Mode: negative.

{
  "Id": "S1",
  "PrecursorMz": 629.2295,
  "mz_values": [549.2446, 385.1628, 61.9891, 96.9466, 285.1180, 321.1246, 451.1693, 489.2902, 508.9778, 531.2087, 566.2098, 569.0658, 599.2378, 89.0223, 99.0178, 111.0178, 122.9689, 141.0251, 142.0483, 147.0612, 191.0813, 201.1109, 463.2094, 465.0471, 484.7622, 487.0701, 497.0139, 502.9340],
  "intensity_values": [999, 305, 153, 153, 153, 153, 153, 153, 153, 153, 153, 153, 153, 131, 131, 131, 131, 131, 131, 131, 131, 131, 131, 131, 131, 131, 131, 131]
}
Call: Candidate ion formulas, none certain: C36H38FN2O3S2- (score 0.32, explains 82%). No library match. Retention 391 s.

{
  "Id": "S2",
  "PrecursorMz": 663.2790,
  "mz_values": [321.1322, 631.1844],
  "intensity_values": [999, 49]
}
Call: Candidate ion formulas, none certain: C25H47N2O18- (score 0.13, explains 56%). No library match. Retention 391 s.

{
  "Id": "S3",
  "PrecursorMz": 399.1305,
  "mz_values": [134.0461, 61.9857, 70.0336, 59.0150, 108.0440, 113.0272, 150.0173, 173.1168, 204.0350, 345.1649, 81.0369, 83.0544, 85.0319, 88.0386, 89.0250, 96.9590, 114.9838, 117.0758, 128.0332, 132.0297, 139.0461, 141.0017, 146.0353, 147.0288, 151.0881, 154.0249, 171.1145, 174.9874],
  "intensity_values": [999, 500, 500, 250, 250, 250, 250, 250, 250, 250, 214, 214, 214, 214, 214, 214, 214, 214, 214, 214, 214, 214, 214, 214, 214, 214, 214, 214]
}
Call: Small ions: 89.0250 C3H5O3-, 59.0150 C2H3O2-. No confident formula. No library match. Retention 391 s.

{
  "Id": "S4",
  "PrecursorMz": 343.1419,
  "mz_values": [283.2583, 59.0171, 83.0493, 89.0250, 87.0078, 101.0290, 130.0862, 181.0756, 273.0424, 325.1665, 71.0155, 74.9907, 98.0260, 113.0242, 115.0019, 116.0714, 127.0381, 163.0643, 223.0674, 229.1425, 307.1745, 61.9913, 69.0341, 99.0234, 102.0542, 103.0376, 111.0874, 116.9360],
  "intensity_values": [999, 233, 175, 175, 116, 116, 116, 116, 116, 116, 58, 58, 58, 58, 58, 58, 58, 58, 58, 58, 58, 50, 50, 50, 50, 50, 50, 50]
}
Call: Small ions: 116.0714 C5H10NO2-, 98.0260 C4H4NO2-, 89.0250 C3H5O3-, 87.0078 C3H3O3-, 71.0155 C3H3O2-. No confident formula. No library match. Retention 392 s.

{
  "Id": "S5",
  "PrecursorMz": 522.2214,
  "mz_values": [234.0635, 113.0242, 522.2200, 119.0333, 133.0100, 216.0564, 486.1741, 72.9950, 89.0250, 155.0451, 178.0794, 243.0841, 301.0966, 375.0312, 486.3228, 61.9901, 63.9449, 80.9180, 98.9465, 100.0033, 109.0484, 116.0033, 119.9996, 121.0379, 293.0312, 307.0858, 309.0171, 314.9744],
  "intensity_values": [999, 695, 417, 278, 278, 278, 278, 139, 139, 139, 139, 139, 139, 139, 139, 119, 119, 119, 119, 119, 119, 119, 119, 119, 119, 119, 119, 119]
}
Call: Small ions: 100.0033 C3H2NO3-, 89.0250 C3H5O3-, 72.9950 C2HO3-. No confident formula. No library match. Retention 392 s.

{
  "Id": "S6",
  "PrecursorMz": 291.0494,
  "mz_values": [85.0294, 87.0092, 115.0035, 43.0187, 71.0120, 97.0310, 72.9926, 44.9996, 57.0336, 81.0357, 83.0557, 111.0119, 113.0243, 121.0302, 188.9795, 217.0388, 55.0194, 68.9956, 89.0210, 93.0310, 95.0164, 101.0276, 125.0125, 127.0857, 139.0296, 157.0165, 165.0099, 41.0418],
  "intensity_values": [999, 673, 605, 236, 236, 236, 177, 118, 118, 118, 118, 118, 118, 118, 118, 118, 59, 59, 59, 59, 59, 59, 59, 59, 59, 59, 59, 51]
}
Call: Small ions: 115.0035 C4H3O4-, 87.0092 C3H3O3-, 72.9926 C2HO3-, 57.0336 C3H5O-, 55.0194 C3H3O-, 43.0187 C2H3O-. No confident formula. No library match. Retention 393 s.

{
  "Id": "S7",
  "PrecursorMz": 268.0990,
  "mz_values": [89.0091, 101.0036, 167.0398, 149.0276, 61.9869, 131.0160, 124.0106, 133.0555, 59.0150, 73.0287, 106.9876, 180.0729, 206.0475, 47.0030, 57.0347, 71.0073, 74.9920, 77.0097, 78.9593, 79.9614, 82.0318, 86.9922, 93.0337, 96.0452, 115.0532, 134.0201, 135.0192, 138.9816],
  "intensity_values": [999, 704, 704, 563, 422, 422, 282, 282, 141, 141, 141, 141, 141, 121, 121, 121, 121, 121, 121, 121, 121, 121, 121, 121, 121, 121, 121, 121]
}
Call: Small ions: 82.0318 C4H4NO-, 73.0287 C3H5O2-, 59.0150 C2H3O2-, 57.0347 C3H5O-. No confident formula. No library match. Retention 394 s.

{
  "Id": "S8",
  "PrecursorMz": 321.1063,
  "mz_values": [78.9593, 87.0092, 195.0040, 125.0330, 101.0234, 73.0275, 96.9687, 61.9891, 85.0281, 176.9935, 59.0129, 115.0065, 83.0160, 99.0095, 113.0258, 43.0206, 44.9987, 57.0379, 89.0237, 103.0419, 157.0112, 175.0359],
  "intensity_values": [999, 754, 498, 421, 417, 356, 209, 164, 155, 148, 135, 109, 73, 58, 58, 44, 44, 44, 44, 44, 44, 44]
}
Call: Small ions: 113.0258 C5H5O3-, 87.0092 C3H3O3-, 83.0160 C4H3O2-, 59.0129 C2H3O2-. No confident formula. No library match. Retention 395 s.

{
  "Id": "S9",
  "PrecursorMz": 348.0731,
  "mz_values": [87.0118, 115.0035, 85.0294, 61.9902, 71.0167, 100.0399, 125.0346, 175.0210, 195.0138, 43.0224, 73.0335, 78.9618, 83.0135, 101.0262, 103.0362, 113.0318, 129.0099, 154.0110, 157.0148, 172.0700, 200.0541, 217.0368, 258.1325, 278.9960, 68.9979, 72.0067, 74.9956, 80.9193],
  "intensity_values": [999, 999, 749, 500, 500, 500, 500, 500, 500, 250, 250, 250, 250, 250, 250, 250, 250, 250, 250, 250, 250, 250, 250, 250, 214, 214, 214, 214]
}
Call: Small ions: 115.0035 C4H3O4-. No confident formula. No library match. Retention 395 s.

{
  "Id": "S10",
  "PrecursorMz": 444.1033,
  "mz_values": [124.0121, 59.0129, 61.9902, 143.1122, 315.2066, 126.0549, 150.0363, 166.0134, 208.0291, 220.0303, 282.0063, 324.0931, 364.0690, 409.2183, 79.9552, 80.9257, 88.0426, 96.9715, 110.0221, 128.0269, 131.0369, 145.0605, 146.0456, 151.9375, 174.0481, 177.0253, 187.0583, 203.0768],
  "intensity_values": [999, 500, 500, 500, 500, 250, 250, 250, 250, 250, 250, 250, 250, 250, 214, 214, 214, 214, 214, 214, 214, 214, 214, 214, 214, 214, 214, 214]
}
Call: Small ions: 88.0426 C3H6NO2-, 59.0129 C2H3O2-. No confident formula. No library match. Retention 395 s.

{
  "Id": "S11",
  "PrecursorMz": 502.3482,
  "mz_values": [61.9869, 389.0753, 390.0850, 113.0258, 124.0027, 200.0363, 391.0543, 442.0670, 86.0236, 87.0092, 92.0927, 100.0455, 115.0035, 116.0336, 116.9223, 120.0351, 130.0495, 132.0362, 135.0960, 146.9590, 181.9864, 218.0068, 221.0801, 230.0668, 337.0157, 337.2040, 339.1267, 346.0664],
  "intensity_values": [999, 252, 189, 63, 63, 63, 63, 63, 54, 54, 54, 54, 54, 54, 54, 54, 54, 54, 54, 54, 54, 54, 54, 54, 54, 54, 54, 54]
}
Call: Small ions: 115.0035 C4H3O4-, 113.0258 C5H5O3-, 87.0092 C3H3O3-. No confident formula. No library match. Retention 395 s.

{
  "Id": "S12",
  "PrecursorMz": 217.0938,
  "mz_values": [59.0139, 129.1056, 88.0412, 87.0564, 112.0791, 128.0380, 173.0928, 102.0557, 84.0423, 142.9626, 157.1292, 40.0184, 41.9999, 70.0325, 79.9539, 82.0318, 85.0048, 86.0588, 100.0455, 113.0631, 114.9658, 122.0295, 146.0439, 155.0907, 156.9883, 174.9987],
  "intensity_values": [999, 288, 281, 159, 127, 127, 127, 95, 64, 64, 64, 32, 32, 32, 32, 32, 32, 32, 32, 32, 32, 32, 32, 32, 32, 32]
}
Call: Small ions: 102.0557 C4H8NO2-, 88.0412 C3H6NO2-, 87.0564 C3H7N2O-, 59.0139 C2H3O2-. Candidate ion formulas, none certain: C7H13N4O4- (score 0.42, explains 65%). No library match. Retention 396 s.

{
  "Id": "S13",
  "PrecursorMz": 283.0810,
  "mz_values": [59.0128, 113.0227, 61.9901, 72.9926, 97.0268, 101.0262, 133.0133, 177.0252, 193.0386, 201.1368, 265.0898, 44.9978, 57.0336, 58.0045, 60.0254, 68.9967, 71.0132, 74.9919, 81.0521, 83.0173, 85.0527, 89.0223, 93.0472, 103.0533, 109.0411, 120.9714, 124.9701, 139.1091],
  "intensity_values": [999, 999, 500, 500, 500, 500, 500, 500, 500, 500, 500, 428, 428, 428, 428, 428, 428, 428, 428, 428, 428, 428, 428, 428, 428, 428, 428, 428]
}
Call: Tentative composition C13H15O7-. Much of the strong signal is not assigned to this ion. The spectrum may be mixed. Retention 397 s.

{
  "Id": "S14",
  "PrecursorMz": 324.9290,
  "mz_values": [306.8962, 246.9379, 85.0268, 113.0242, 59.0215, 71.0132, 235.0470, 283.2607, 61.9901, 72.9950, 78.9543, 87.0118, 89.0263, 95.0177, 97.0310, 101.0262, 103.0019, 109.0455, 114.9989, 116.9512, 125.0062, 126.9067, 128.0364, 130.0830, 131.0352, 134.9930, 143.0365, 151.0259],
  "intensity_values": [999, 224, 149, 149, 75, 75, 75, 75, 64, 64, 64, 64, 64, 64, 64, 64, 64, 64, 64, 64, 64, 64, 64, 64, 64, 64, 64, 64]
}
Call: Small ions: 72.9950 C2HO3-, 71.0132 C3H3O2-. No confident formula. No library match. The spectrum may be mixed. Retention 397 s.

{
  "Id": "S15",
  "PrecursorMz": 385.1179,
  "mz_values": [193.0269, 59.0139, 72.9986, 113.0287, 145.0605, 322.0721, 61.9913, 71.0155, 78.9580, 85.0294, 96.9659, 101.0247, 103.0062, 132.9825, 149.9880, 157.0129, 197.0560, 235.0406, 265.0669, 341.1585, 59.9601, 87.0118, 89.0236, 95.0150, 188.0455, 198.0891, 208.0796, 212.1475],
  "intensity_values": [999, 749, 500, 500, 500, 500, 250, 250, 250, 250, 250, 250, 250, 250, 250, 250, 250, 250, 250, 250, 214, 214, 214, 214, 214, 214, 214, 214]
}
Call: Small ions: 95.0150 C5H3O2-, 89.0236 C3H5O3-, 71.0155 C3H3O2-, 59.0139 C2H3O2-. No confident formula. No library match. Retention 397 s.

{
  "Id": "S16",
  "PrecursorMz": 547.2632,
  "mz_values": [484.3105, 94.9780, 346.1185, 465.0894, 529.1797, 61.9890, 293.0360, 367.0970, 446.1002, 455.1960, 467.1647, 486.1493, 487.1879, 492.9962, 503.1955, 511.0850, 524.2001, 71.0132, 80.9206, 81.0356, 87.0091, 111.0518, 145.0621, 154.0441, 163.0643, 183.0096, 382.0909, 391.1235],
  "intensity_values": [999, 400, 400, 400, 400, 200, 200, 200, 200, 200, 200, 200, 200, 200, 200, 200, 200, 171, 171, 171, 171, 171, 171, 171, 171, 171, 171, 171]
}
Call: Small ions: 145.0621 C5H9N2O3-, 87.0091 C3H3O3-, 71.0132 C3H3O2-. No confident formula. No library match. Retention 397 s.

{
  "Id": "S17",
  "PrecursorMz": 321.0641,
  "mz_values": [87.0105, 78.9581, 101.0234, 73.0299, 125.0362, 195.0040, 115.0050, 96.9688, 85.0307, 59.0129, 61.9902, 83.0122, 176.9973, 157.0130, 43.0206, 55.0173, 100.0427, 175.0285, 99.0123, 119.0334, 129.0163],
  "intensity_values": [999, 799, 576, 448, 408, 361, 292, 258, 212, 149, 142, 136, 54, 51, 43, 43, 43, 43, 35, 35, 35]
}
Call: Small ions: 115.0050 C4H3O4-, 87.0105 C3H3O3-, 85.0307 C4H5O2-, 73.0299 C3H5O2-, 59.0129 C2H3O2-. No confident formula. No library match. Retention 397 s.

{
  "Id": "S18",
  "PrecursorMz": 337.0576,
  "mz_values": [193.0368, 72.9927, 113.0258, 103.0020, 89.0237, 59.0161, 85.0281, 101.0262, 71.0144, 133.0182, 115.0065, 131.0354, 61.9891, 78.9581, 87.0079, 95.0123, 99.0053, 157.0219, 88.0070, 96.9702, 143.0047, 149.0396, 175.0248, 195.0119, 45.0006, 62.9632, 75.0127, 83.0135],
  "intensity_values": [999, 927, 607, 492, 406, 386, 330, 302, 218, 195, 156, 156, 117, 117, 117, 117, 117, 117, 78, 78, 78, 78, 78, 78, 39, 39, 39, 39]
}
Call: Small ions: 113.0258 C5H5O3-, 89.0237 C3H5O3-, 87.0079 C3H3O3-, 72.9927 C2HO3-, 71.0144 C3H3O2-. Candidate ion formulas, none certain: C9H14N4O8P- (score 0.12, explains 87%). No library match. Retention 397 s.

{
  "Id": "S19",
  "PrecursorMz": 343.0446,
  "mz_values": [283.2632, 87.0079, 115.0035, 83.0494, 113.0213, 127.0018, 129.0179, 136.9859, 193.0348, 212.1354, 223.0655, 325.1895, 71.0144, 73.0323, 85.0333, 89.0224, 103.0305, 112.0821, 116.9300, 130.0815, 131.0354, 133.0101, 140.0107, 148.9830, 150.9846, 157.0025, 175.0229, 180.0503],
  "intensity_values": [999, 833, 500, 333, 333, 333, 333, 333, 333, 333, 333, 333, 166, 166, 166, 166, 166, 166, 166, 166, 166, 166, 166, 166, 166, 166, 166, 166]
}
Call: Small ions: 115.0035 C4H3O4-, 87.0079 C3H3O3-, 71.0144 C3H3O2-. No confident formula. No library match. Retention 397 s.

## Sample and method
Organism: Haliotis discus hannai
MS platform: ABI Sciex 5600 TripleTOF
Study design: Juvenile Pacific abalone were acclimated at 10 °C or 30 °C for 62 days, then exposed to acute 31 °C heat stress. Hepatopancreas metabolomes were compared before and after heat exposure to study metabolic adaptation to heat.
This injection: treatment: 31 °C acute heat for 3 hours; method: negative ion mode, HILIC; acclimation: 30 °C for 62 days; material: hepatopancreas; heat exposure: group H exposure to 31°C for 3hours
Dataset: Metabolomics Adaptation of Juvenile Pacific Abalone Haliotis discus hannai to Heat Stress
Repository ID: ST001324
